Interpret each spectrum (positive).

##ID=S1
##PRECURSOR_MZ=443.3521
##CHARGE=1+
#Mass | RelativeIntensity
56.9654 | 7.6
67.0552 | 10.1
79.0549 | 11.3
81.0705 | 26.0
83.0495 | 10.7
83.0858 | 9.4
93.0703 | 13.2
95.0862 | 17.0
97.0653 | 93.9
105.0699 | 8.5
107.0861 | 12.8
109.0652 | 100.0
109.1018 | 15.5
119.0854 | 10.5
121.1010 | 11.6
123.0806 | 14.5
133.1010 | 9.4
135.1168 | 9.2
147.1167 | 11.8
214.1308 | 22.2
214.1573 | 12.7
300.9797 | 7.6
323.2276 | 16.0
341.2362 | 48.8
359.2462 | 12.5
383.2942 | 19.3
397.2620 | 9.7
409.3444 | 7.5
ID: Likely formula C29H46O3 ([M+H]+, ion C29H47O3+). Class: Steroids and steroid derivatives. Retention 627 s. Collision energy 40.
Ranked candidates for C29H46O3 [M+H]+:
  C=CC(CCC(C)C1CCC2C3CCC4=CC(=O)CCC4(C)C3CCC12C)(OO)C(C)C (26%)
  CC12CCC(=O)C=C1CCC1C2CCC2(C)C(CCCCCCCCCC(=O)O)CCC12 (4%)
  Testosterone decanoate, CCCCCCCCCC(=O)OC1CCC2C3CCC4=CC(=O)CCC4(C)C3CCC12C (4%)
  CCC(CCC(C)C1CCC2C3CCC4=CC(=O)CCC4(C)C3CCC12C)C(C)C(=O)O (3%)
  something else (63%)
Peak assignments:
  67.0552 = C5H7+
  79.0549 = C6H7+
  81.0705 = C6H9+
  83.0495 = C5H7O+
  83.0858 = C6H11+
  93.0703 = C7H9+
  95.0862 = C7H11+
  97.0653 = C6H9O+
  105.0699 = C8H9+
  107.0861 = C8H11+
  109.0652 = C7H9O+
  109.1018 = C8H13+
  119.0854 = C9H11+
  121.1010 = C9H13+
  123.0806 = C8H11O+
  133.1010 = C10H13+
  135.1168 = C10H15+
  147.1167 = C11H15+
  383.2942 = C26H39O2+ (C3H8O lost)

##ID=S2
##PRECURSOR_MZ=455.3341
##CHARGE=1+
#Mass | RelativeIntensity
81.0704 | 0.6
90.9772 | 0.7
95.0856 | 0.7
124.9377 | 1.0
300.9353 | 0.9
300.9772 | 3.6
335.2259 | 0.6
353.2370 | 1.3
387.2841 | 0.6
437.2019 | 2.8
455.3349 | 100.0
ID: By mass alone: 95.0856 C7H11+, 81.0704 C6H9+. No confident formula. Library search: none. Retention 628 s. Collision energy 40.

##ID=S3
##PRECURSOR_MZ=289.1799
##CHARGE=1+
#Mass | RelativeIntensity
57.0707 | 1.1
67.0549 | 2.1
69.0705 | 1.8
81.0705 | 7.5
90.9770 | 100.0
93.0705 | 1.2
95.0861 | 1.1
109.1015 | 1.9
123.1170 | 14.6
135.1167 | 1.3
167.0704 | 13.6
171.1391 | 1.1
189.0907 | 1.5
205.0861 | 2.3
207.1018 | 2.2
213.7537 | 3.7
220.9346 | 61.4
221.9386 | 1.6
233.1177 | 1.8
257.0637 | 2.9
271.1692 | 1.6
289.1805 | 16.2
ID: Tentative composition C18H25O3+. This spectrum alone may not be enough to confirm it. Some main peaks are unassigned, so the spectrum may be mixed. The spectrum may be mixed. Retention 628 s. Collision energy 40.

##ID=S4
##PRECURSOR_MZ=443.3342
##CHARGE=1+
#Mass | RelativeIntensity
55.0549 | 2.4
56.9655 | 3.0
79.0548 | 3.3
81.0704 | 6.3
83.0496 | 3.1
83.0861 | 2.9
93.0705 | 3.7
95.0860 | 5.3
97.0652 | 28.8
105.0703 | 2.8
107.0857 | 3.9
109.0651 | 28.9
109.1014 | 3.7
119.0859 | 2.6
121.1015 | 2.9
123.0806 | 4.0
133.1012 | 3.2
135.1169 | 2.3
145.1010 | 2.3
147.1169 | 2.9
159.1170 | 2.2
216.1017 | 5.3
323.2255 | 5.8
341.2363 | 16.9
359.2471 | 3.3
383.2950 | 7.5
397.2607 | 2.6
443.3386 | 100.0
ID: By mass alone: 159.1170 C12H15+, 147.1169 C11H15+, 135.1169 C10H15+, 133.1012 C10H13+, 123.0806 C8H11O+, 121.1015 C9H13+, 119.0859 C9H11+, 109.1014 C8H13+, 109.0651 C7H9O+, 107.0857 C8H11+, 105.0703 C8H9+, 97.0652 C6H9O+, 95.0860 C7H11+, 93.0705 C7H9+, 83.0861 C6H11+, 83.0496 C5H7O+, 81.0704 C6H9+, 79.0548 C6H7+, 55.0549 C4H7+. No confident formula. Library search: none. The spectrum may be mixed. Retention 628 s. Collision energy 40.

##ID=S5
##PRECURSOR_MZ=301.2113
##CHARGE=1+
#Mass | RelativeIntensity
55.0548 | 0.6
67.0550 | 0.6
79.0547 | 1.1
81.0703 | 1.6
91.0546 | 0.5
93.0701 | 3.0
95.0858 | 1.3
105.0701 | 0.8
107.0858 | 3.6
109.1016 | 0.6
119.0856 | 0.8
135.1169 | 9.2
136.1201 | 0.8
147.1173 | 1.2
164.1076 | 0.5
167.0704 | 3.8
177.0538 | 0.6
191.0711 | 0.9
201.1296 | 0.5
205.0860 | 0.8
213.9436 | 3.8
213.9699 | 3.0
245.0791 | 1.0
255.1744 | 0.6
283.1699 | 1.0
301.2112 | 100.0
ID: By mass alone: 135.1169 C10H15+, 109.1016 C8H13+, 107.0858 C8H11+, 95.0858 C7H11+, 93.0701 C7H9+, 91.0546 C7H7+, 81.0703 C6H9+, 79.0547 C6H7+, 55.0548 C4H7+. No confident formula. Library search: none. Retention 629 s. Collision energy 40.

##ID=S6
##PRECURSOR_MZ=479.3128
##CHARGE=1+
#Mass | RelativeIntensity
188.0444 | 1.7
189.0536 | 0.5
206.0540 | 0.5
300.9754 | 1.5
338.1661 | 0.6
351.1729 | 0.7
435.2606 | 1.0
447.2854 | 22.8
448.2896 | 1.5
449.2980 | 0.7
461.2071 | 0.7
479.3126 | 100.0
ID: Tentative composition C24H48O7P+. This ion alone may not settle the call. Retention 629 s. Collision energy 40.

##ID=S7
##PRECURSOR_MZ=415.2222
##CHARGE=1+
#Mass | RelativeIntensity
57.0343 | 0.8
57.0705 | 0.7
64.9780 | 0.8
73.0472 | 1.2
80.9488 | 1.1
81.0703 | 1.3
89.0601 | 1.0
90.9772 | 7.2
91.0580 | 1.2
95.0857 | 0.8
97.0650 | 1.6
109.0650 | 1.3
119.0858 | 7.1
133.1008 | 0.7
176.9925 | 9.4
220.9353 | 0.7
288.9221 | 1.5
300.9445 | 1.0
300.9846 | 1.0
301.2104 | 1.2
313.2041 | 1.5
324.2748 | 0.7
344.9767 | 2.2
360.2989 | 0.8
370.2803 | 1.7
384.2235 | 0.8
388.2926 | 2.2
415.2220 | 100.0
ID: Likely CPA(16:0/0:0), CCCCCCCCCCCCCCCC(=O)OCC1COP(=O)(O)O1 or a close isomer (C19H37O6P, [M+Na]+). Retention 629 s. Collision energy 40.

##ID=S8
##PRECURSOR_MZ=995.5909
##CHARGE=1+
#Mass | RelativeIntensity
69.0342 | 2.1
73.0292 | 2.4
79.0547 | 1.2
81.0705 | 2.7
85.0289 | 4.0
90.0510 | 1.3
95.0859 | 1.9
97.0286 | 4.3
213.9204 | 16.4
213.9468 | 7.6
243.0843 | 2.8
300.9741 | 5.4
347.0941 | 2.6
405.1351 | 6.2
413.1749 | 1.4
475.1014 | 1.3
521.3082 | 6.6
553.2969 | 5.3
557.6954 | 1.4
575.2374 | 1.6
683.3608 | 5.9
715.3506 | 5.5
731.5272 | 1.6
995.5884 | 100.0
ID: By mass alone: 97.0286 C5H5O2+, 95.0859 C7H11+, 85.0289 C4H5O2+, 81.0705 C6H9+, 79.0547 C6H7+, 73.0292 C3H5O2+, 69.0342 C4H5O+. No confident formula. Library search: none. Retention 629 s. Collision energy 40.

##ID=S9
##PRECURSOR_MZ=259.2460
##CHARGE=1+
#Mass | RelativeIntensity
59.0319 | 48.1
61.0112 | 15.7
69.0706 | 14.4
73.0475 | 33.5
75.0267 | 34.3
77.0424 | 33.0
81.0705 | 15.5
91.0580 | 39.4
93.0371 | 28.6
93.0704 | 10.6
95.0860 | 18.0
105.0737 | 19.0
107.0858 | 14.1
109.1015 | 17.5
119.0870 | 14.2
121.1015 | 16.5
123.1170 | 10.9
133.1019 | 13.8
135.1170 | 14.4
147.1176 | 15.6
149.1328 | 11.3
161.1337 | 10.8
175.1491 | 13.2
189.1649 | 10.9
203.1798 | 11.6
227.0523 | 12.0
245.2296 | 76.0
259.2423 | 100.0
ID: No confident formula. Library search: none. Retention 629 s. Collision energy 40.

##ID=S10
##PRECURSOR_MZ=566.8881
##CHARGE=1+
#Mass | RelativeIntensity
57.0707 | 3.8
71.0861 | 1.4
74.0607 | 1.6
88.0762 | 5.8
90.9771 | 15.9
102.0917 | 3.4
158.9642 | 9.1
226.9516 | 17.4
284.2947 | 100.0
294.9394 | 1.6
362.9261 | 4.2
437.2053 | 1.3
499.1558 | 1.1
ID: Likely inorganic or metal-containing ion. This scan alone may not settle the call. The spectrum may be mixed. Retention 629 s. Collision energy 40.

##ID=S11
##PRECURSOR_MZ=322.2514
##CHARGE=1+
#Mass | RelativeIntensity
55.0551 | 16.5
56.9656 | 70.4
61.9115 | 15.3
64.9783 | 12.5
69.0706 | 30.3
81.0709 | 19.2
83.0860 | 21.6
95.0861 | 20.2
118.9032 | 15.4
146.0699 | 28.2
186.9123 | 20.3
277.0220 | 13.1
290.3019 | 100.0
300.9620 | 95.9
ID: By mass alone: 95.0861 C7H11+, 83.0860 C6H11+, 69.0706 C5H9+. No confident formula. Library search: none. Retention 629 s. Collision energy 40.

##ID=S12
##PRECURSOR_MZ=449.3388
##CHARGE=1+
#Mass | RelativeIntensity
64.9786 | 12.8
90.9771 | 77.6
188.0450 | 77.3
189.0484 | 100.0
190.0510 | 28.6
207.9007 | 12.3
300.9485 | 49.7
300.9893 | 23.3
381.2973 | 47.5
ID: Ion formula C29H46NaO2+; adduct and structure open. This ion alone may not settle the call. Retention 630 s. Collision energy 40.

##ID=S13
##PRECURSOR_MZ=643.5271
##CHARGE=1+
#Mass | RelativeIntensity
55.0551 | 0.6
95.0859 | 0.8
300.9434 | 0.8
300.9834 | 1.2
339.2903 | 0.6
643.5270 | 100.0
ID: Tentative composition C39H72NaO5+. This scan alone may not settle the call. Retention 630 s. Collision energy 40.
Peak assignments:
  55.0551 = C4H7+
  95.0859 = C7H11+
  339.2903 = C21H39O3+
  643.5270 = precursor

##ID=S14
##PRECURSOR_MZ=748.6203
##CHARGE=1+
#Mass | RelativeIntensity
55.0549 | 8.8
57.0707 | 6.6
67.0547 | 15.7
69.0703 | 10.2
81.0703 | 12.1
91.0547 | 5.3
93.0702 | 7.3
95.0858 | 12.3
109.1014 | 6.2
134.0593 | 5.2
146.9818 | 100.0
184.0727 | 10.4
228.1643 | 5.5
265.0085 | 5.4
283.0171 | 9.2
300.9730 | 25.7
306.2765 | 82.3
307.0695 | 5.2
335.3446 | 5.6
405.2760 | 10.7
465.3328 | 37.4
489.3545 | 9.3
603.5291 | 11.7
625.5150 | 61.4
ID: By mass alone: 109.1014 C8H13+, 95.0858 C7H11+, 93.0702 C7H9+, 91.0547 C7H7+, 81.0703 C6H9+, 69.0703 C5H9+, 67.0547 C5H7+, 55.0549 C4H7+. No confident formula. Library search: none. Retention 631 s. Collision energy 40.

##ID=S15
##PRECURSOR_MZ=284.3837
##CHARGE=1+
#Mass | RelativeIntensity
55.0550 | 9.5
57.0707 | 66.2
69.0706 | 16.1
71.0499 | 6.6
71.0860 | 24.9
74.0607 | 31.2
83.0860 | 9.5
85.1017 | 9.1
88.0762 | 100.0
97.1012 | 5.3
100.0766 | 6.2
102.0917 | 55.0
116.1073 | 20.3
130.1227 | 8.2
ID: By mass alone: 83.0860 C6H11+, 74.0607 C3H8NO+, 71.0860 C5H11+, 71.0499 C4H7O+, 69.0706 C5H9+. No confident formula. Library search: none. The spectrum may be mixed. Retention 631 s. Collision energy 40.

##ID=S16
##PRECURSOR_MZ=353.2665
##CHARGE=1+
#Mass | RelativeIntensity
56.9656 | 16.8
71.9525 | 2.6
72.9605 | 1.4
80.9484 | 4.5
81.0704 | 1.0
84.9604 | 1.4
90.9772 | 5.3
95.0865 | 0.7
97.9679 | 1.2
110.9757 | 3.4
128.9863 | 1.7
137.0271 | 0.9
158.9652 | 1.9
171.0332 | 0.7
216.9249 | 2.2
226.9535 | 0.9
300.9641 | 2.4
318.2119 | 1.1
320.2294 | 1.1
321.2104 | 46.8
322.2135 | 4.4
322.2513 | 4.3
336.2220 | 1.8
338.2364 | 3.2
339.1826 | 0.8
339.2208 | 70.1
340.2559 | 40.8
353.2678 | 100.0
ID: Tentative composition C19H38NaO4+. This scan alone may not settle the call. Retention 631 s. Collision energy 40.

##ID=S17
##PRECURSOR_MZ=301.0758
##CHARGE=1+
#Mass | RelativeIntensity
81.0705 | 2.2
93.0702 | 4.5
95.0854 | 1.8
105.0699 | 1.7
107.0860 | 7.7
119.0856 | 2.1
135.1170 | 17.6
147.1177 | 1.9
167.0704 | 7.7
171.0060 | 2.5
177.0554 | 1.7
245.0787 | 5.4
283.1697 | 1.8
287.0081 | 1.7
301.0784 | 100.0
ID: By mass alone: 147.1177 C11H15+, 135.1170 C10H15+, 119.0856 C9H11+, 107.0860 C8H11+, 105.0699 C8H9+, 95.0854 C7H11+, 93.0702 C7H9+, 81.0705 C6H9+. No confident formula. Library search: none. The spectrum may be mixed. Retention 631 s. Collision energy 40.

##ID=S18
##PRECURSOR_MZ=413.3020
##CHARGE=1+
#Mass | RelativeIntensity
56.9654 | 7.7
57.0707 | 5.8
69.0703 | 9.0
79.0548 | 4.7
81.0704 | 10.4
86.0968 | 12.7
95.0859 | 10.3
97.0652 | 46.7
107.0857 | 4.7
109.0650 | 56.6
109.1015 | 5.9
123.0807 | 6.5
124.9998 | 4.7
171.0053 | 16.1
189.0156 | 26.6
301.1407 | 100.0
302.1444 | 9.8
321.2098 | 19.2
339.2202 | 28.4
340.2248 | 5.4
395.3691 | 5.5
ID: By mass alone: 123.0807 C8H11O+, 109.1015 C8H13+, 109.0650 C7H9O+, 97.0652 C6H9O+, 95.0859 C7H11+, 86.0968 C5H12N+, 81.0704 C6H9+, 69.0703 C5H9+. No confident formula. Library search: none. The spectrum may be mixed. Retention 631 s. Collision energy 40.

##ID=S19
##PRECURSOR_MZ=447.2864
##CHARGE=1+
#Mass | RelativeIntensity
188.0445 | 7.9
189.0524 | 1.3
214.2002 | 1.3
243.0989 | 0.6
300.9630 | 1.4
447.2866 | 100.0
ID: Likely formula C28H40O3 ([M+Na]+, ion C28H40NaO3+). This ion alone may not settle the call. Retention 631 s. Collision energy 40.
Peak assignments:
  188.0445 = C9H9NaO3+•
  189.0524 = C9H10NaO3+
  447.2866 = precursor

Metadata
Species: Triticum aestivum
Mass spectrometer: Thermo Q Exactive HF-X Orbitrap
This injection: extract: 80% methanol; method: positive polarity, C18; strain: Zhoumai 22; material: grain; chromatography: Reversed phase; Thermo Hypersil GOLD C18 (100 x 2.1mm, 1.9um); sample source: wheat grains
Title: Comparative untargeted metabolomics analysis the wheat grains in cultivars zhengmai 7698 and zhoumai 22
